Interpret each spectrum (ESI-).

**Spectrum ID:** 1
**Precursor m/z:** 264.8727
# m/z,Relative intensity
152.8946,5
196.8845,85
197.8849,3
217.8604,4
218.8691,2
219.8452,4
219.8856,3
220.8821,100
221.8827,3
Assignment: Likely inorganic or metal-containing ion. (p = 0.65). Collision energy 35.

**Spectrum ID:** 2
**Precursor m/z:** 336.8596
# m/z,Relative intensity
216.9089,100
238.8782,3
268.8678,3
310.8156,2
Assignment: Likely inorganic or metal-containing ion. (p = 0.80). Collision energy 35.

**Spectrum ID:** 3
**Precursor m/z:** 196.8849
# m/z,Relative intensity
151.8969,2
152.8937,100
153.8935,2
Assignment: Likely inorganic or metal-containing ion. (p = 0.65). Collision energy 35.

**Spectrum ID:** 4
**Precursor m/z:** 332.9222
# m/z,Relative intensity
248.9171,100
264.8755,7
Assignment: Likely inorganic or metal-containing ion. (p = 0.65). Collision energy 35.

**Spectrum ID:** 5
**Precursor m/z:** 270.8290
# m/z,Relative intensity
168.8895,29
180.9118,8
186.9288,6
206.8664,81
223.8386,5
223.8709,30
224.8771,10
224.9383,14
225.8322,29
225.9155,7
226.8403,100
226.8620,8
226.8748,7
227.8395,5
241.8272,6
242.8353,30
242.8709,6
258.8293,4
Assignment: Likely inorganic or metal-containing ion. (p = 0.80). Collision energy 35.

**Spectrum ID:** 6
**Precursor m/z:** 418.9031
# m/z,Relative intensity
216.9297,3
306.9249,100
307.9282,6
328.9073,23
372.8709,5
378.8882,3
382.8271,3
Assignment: Likely inorganic or metal-containing ion. (p = 0.80). Collision energy 35.

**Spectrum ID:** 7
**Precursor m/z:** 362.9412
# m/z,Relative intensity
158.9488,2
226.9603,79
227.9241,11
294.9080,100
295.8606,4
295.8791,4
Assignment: Likely inorganic or metal-containing ion. (p = 0.65). Collision energy 35.

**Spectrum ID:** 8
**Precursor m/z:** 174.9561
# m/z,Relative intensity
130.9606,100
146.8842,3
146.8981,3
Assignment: Ion formula probably CH5O6P2-. Much of the strong signal is not assigned to this ion. Collision energy 35.

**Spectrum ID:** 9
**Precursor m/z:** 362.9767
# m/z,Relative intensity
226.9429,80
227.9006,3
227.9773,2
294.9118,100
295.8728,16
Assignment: Likely inorganic or metal-containing ion. (p = 0.65). Collision energy 35.

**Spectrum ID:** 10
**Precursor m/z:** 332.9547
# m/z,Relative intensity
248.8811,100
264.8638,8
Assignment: Likely inorganic or metal-containing ion. (p = 0.65). Collision energy 35.

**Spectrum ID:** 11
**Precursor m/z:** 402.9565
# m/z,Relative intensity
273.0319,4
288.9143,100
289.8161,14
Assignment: Likely inorganic or metal-containing ion. (p = 0.65). Collision energy 35.

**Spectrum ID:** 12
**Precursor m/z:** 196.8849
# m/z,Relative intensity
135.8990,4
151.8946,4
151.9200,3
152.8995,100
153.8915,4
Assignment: Likely inorganic or metal-containing ion. (p = 0.65). Collision energy 35.

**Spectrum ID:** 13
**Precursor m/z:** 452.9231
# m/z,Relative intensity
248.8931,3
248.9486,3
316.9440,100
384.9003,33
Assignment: Likely inorganic or metal-containing ion. (p = 0.65). Collision energy 35.

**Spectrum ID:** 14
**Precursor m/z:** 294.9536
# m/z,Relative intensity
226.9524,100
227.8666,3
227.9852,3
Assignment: Likely inorganic or metal-containing ion. (p = 0.65). Collision energy 35.

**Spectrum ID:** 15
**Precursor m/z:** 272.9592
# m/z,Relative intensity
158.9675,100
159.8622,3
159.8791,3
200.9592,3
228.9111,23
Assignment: Likely inorganic or metal-containing ion. (p = 0.65). Collision energy 35.

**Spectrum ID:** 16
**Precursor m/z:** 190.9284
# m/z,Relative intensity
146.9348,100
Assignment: Likely inorganic or metal-containing ion. A better scan would help confirm this. (p = 0.78). Collision energy 35.

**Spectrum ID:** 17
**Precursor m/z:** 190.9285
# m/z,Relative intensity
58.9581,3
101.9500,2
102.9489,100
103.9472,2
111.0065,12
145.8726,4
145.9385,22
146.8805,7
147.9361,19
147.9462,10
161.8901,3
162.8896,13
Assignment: Likely inorganic or metal-containing ion. (p = 0.65). Collision energy 35.

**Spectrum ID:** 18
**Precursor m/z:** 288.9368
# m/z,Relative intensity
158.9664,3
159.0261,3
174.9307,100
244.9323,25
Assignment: Likely inorganic or metal-containing ion. (p = 0.65). Collision energy 35.

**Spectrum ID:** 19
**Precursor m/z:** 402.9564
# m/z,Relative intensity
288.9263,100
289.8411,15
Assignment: Likely inorganic or metal-containing ion. (p = 0.65). Collision energy 35.

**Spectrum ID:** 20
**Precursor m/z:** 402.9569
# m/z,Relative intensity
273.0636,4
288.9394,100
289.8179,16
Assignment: Likely inorganic or metal-containing ion. (p = 0.65). Collision energy 35.

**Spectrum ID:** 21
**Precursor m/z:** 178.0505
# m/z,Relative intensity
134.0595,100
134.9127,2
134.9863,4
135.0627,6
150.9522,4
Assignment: C9H8NO3-; most likely C9H9NO3 as [M-H]-. No structure assigned. Collision energy 35.

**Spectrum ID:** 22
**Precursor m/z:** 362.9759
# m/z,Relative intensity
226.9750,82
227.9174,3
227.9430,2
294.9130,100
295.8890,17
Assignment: Likely inorganic or metal-containing ion. (p = 0.65). Collision energy 35.

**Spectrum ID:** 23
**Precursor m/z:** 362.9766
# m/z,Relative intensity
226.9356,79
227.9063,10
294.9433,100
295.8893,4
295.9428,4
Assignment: Likely inorganic or metal-containing ion. (p = 0.65). Collision energy 35.

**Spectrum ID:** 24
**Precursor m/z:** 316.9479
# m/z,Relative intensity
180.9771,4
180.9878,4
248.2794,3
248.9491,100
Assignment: Likely inorganic or metal-containing ion. (p = 0.65). Collision energy 35.

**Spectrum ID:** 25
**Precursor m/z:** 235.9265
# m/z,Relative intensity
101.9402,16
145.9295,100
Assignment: Likely inorganic or metal-containing ion. (p = 0.65). Collision energy 35.
